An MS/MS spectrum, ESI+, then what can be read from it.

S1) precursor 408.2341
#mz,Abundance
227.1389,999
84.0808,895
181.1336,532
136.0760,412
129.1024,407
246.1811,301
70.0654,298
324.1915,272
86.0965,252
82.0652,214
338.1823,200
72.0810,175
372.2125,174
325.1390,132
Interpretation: C17H34N3O8+; most likely C17H33N3O8 as [M+H]+. No structure assigned. Class: Carboxylic acids and derivatives. Estimated probability 0.75. Retention 0.3 min.
Peak formulas, by exact mass: 372.2125 C17H30N3O6+ loss of 2 H2O; 338.1823 C14H28NO8+ loss of C3H6N2; 324.1915 C16H26N3O4+ loss of CH8O4; 246.1811 C11H24N3O3+ loss of C6H10O5; 227.1389 C11H19N2O3+ loss of C6H15NO5; 181.1336 C10H17N2O+; 136.0760 C8H10NO+; 129.1024 C6H13N2O+; 86.0965 C5H12N+; 84.0808 C5H10N+; 82.0652 C5H8N+; 72.0810 C4H10N+; 70.0654 C4H8N+

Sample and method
Species: Streptococcus mitis
Mass spectrometer: Q Exactive
Preparation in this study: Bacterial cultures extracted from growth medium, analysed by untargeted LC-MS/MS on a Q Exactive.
This injection: time: 0 h; material: bacterial culture; treatment: no bile acids (control); strain: G000027165 | Streptococcus mitis bv2 F0392
Project: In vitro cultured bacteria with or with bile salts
